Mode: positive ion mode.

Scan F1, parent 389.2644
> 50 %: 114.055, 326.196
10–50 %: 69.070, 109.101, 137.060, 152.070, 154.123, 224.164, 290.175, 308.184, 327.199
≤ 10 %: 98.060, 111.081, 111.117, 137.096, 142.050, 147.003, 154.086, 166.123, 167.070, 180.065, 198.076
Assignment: Tentative formulas, best first: C19H37N2O6+ (score 0.61, explains 96%). If right, neutral C19H36N2O6, [M+H]+. If C19H37N2O6+: fragment formulas: 326.196 C17H28NO5+, 308.184 C17H26NO4+, 290.175 C17H24NO3+, 224.164 C13H22NO2+, 198.076 C9H12NO4+, 180.065 C9H10NO3+, 167.070 C9H11O3+, 166.123 C10H16NO+, 154.123 C9H16NO+, 154.086 C8H12NO2+, 152.070 C8H10NO2+, 147.003 C3H3N2O5+, 142.050 C6H8NO3+, 137.096 C9H13O+, 137.060 C8H9O2+, 114.055 C5H8NO2+, 111.117 C8H15+, 111.081 C7H11O+, 109.101 C8H13+, 98.060 C5H8NO+, 69.070 C5H9+. Retention 3.7 min.

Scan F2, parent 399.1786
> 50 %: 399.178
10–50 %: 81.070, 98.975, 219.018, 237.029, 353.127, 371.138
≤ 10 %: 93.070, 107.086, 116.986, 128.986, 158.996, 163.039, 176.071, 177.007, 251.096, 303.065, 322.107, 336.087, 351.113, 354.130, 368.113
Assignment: The ion is C21H28NaO6+. Another ion of the same compound would help confirm this. Retention 3.8 min.

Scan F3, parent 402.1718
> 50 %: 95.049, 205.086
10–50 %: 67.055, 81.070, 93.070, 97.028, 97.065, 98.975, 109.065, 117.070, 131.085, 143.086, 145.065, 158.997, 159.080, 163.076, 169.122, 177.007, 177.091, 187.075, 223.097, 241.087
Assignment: Low-mass fragments fit 143.086 C11H11+, 131.085 C10H11+, 117.070 C9H9+, 109.065 C7H9O+, 93.070 C7H9+, 81.070 C6H9+, 67.055 C5H7+. Tentative formulas, best first: C22H25FNO5+ (score 0.36, explains 100%); C13H28N3O11+ (score 0.19, explains 92%). Retention 3.8 min.

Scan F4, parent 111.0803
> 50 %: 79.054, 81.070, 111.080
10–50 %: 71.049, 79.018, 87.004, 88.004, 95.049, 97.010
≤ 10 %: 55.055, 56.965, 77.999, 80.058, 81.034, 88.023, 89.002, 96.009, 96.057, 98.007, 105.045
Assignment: Ion formula probably C7H11O+. May be an in-source fragment. (p = 0.77). Retention 3.6 min.
Annotated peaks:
  111.080 C7H11O+ (precursor)
  95.049 C6H7O+ (loss of CH4)
  81.070 C6H9+ (loss of CH2O)
  79.054 C6H7+ (loss of CH4O)
  71.049 C4H7O+ (loss of C3H4)

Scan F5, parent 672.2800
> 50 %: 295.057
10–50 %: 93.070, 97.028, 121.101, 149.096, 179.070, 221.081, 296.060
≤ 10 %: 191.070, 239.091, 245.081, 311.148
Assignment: Low-mass fragments fit 121.101 C9H13+, 93.070 C7H9+. Retention 3.6 min.

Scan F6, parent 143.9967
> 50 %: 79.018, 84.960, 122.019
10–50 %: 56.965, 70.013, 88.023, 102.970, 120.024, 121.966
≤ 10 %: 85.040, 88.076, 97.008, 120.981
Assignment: Reads as inorganic or metal-containing ion. This scan alone may not settle the call. (p = 0.78). Retention 3.7 min.

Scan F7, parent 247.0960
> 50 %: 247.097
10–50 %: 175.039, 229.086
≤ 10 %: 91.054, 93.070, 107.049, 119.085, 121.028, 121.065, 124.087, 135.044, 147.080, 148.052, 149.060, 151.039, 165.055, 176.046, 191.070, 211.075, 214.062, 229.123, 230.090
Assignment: Tentatively Marmesin, CC(C)(O)C1Cc2cc3ccc(=O)oc3cc2O1 (C14H14O4, [M+H]+). (p = 0.54). Retention 3.6 min.
Chance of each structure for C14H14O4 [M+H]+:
  Marmesin, CC(C)(O)C1Cc2cc3ccc(=O)oc3cc2O1 54%
  Aegelinol, CC1(C)Oc2cc3oc(=O)ccc3cc2CC1O 7%
  CC1(C)Oc2ccc3oc(=O)ccc3c2CC1O 3%
  something else 36%
Annotated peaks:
  247.097 C14H15O4+ (precursor)
  229.086 C14H13O3+ (loss of H2O)
  211.075 C14H11O2+ (loss of 2 H2O)
  191.070 C11H11O3+ (loss of C3H4O)
  175.039 C10H7O3+ (loss of C4H8O)
  165.055 C9H9O3+ (loss of C5H6O)
  151.039 C8H7O3+ (loss of C6H8O)
  149.060 C9H9O2+ (loss of C5H6O2)
  148.052 C9H8O2+•
  147.080 C10H11O+ (loss of C4H4O3)
  135.044 C8H7O2+ (loss of C6H8O2)
  121.065 C8H9O+ (loss of C6H6O3)
  121.028 C7H5O2+ (loss of C7H10O2)
  119.085 C9H11+ (loss of C5H4O4)
  107.049 C7H7O+ (loss of C7H8O3)
  93.070 C7H9+ (loss of C7H6O4)
  91.054 C7H7+ (loss of C7H8O4)

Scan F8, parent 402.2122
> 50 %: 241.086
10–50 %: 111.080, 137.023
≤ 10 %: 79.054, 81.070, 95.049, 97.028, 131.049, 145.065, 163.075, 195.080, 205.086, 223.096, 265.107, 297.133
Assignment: C19H32NO8+; most likely C19H28O8 as [M+NH4]+. No structure assigned. Some main peaks are unassigned, so the spectrum may be mixed. Retention 3.6 min.

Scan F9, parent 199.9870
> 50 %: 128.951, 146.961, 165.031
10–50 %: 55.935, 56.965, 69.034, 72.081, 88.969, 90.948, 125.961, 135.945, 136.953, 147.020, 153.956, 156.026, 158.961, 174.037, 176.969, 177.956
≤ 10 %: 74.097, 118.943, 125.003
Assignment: Reads as inorganic or metal-containing ion. (p = 0.80). Retention 3.8 min.

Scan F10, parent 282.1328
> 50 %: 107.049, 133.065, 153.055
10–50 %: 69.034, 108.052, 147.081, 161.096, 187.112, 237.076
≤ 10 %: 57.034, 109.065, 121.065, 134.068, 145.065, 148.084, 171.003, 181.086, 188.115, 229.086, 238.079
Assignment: Ion formula probably C14H20NO5+. This scan alone may not settle the call. (p = 0.54). Retention 3.9 min.
Annotated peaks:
  237.076 C12H13O5+ (loss of C2H7N)
  187.112 C13H15O+ (loss of CH5NO4)
  161.096 C11H13O+ (loss of C3H7NO4)
  153.055 C8H9O3+ (loss of C6H11NO2)
  147.081 C10H11O+ (loss of C4H9NO4)
  145.065 C10H9O+ (loss of C4H11NO4)
  133.065 C9H9O+ (loss of C5H11NO4)
  121.065 C8H9O+ (loss of C6H11NO4)
  107.049 C7H7O+ (loss of C7H13NO4)
  69.034 C4H5O+

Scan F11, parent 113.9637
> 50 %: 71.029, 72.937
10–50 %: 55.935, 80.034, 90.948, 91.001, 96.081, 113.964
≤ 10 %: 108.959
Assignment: Reads as iron adduct ion (FeC2H4NO+). (p = 0.97). Retention 3.7 min.

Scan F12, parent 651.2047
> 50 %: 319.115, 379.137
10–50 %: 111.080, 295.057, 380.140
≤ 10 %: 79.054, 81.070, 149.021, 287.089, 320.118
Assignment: Tentative formulas, best first: C32H36NaO13+ (score 0.24, explains 98%). Retention 3.6 min.

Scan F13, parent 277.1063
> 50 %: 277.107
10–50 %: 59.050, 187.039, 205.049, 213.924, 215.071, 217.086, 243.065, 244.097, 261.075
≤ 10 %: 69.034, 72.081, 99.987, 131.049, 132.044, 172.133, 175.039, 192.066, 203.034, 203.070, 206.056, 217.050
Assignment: C15H17O5+; most likely C15H16O5 as [M+H]+. No structure assigned. (p = 0.81). Retention 3.8 min.
Chance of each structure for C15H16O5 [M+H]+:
  COC1c2cc3ccc(=O)oc3cc2OC1C(C)(C)O (in silico) 13%
  COC1c2c(ccc3ccc(=O)oc23)OC1C(C)(C)O 3%
  something else 84%
Annotated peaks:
  277.107 C15H17O5+ (precursor)
  261.075 C14H13O5+ (loss of CH4)
  243.065 C14H11O4+ (loss of CH6O)
  217.086 C13H13O3+ (loss of C2H4O2)
  217.050 C12H9O4+ (loss of C3H8O)
  215.071 C13H11O3+ (loss of C2H6O2)
  206.056 C11H10O4+•
  205.049 C11H9O4+ (loss of C4H8O)
  203.070 C12H11O3+ (loss of C3H6O2)
  203.034 C11H7O4+ (loss of C4H10O)
  187.039 C11H7O3+ (loss of C4H10O2)
  175.039 C10H7O3+ (loss of C5H10O2)
  131.049 C9H7O+ (loss of C6H10O4)
  69.034 C4H5O+
  59.050 C3H7O+

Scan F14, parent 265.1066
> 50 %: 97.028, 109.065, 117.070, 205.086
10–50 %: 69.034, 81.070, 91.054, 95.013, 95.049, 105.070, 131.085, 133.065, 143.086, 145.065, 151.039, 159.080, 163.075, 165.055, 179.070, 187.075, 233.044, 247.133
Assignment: Ion formula probably C14H17O5+. (p = 0.89). Retention 3.6 min.
Annotated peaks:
  205.086 C12H13O3+ (loss of C2H4O2)
  187.075 C12H11O2+ (loss of C2H6O3)
  179.070 C10H11O3+ (loss of C4H6O2)
  165.055 C9H9O3+ (loss of C5H8O2)
  163.075 C10H11O2+ (loss of C4H6O3)
  159.080 C11H11O+ (loss of C3H6O4)
  151.039 C8H7O3+ (loss of C6H10O2)
  145.065 C10H9O+ (loss of C4H8O4)
  143.086 C11H11+ (loss of C3H6O5)
  133.065 C9H9O+ (loss of C5H8O4)
  131.085 C10H11+ (loss of C4H6O5)
  117.070 C9H9+ (loss of C5H8O5)
  109.065 C7H9O+ (loss of C7H8O4)
  105.070 C8H9+ (loss of C6H8O5)
  97.028 C5H5O2+ (loss of C9H12O3)
  95.049 C6H7O+ (loss of C8H10O4)
  95.013 C5H3O2+ (loss of C9H14O3)
  91.054 C7H7+ (loss of C7H10O5)
  81.070 C6H9+ (loss of C8H8O5)
  69.034 C4H5O+ (loss of C10H12O4)

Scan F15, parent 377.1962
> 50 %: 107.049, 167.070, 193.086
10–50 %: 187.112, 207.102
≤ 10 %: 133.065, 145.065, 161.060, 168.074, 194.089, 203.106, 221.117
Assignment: Likely Diarylcomosol III, COc1cc(CCC(O)CC(O)CCc2ccc(O)cc2)cc(OC)c1O (C21H28O6, [M+H]+). Likely class: Diarylheptanoids. (p = 0.77). Retention 3.8 min.
Chance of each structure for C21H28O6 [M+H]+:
  Diarylcomosol III, COc1cc(CCC(O)CC(O)CCc2ccc(O)cc2)cc(OC)c1O 77%
  something else 23%
Annotated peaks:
  207.102 C12H15O3+ (loss of C9H14O3)
  193.086 C11H13O3+ (loss of C10H16O3)
  187.112 C13H15O+ (loss of C8H14O5)
  167.070 C9H11O3+
  161.060 C10H9O2+
  133.065 C9H9O+
  107.049 C7H7O+ hydroxybenzyl

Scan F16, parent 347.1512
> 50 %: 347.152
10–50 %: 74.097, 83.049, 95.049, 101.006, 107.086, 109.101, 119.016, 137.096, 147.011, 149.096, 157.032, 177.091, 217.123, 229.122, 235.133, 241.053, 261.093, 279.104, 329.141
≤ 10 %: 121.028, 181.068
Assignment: Precursor loses H2O to 329.141. Low-mass fragments fit 149.096 C10H13O+, 109.101 C8H13+, 107.086 C8H11+, 95.049 C6H7O+, 83.049 C5H7O+, 74.097 C4H12N+. Retention 3.5 min.

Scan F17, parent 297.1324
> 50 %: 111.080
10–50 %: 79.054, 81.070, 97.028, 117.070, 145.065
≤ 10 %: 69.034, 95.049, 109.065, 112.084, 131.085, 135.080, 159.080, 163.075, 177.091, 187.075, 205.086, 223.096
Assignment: Ion formula probably C15H21O6+. (p = 0.69). Retention 3.6 min.
Annotated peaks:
  205.086 C12H13O3+ (loss of C3H8O3)
  187.075 C12H11O2+ (loss of C3H10O4)
  163.075 C10H11O2+ (loss of C5H10O4)
  159.080 C11H11O+ (loss of C4H10O5)
  145.065 C10H9O+ (loss of C5H12O5)
  131.085 C10H11+ (loss of C5H10O6)
  117.070 C9H9+ (loss of C6H12O6)
  111.080 C7H11O+ (loss of C8H10O5)
  97.028 C5H5O2+
  95.049 C6H7O+
  81.070 C6H9+
  79.054 C6H7+

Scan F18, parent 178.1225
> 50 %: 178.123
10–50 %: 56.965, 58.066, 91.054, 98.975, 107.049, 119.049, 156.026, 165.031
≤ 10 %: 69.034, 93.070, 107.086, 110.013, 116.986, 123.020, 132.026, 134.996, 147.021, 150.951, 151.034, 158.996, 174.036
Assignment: Ion formula probably C11H16NO+. (p = 0.85). Retention 3.8 min.
Chance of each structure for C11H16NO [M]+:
  (2-formylphenyl)methyl-trimethylazanium, C[N+](C)(C)Cc1ccccc1C=O 21%
  [(E)-2-(4-hydroxyphenyl)ethenyl]-trimethylazanium, C[N+](C)(C)C=Cc1ccc(O)cc1 11%
  trimethyl(phenacyl)azanium, C[N+](C)(C)CC(=O)c1ccccc1 6%
  trimethyl-(4-methylbenzoyl)azanium, Cc1ccc(C(=O)[N+](C)(C)C)cc1 3%
  something else 59%
Annotated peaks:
  178.123 C11H16NO+ (precursor)
  119.049 C8H7O+ (loss of C3H9N)
  107.086 C8H11+ (loss of C3H5NO)
  107.049 C7H7O+ (loss of C4H9N)
  93.070 C7H9+ (loss of C4H7NO)
  91.054 C7H7+ (loss of C4H9NO)
  69.034 C4H5O+ (loss of C7H11N)
  58.066 C3H8N+ (loss of C8H8O)

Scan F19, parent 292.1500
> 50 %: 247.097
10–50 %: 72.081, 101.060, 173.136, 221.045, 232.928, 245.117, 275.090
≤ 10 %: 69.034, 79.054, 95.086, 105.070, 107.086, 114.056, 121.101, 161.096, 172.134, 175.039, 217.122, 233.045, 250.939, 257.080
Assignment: Low-mass fragments fit 121.101 C9H13+, 114.056 C5H8NO2+, 107.086 C8H11+, 105.070 C8H9+, 101.060 C5H9O2+, 79.054 C6H7+, 72.081 C4H10N+, 69.034 C4H5O+. Retention 3.8 min.

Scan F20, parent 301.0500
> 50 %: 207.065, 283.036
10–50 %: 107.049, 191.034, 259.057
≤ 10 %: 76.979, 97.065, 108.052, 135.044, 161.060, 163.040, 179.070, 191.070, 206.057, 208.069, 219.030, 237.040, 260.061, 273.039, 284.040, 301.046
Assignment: Reads as metal adduct ion. (p = 0.51). Retention 3.9 min.

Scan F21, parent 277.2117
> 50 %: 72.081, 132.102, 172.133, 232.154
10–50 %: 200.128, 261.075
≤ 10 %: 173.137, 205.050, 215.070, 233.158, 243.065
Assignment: Ion formula probably C13H29N2O4+. Likely class: Carboxylic acids and derivatives. (p = 0.88). Retention 3.8 min.
Annotated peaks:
  232.154 C11H22NO4+ (loss of C2H7N)
  200.128 C10H18NO3+ (loss of C3H11NO)
  172.133 C9H18NO2+ (loss of C4H11NO2)
  132.102 C6H14NO2+ (loss of C7H15NO2)
  72.081 C4H10N+

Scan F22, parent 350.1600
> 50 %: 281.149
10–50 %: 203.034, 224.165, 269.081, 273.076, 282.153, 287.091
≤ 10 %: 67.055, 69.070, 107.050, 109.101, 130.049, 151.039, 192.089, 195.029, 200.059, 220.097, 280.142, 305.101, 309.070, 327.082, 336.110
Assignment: Ion formula probably C18H24NO6+. Retention 3.7 min.

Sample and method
MS platform: Q-Exactive plus
Study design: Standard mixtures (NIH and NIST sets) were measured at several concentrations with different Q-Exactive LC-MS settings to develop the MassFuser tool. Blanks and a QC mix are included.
Material: NIH standard mixture
Dose: concentration level 1
Method: MS1 resolution 17K, TOP8
Run type: standard
Title: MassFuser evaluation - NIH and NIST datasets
